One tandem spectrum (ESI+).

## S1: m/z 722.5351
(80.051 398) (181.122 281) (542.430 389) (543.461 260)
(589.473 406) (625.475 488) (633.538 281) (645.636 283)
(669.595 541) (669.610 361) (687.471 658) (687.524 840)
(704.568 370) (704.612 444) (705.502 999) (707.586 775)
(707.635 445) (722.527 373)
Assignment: Unassigned. Eluted at 10.0 min.

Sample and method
Source given for the study: unidentified soil organisms
Mass spectrometer: TripleTOF 5600
Study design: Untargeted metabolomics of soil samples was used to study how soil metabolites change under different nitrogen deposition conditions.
Method: positive mode, TripleTOF 5600
Material: soil
Data set: Nitrogen deposition soil samples
Accession: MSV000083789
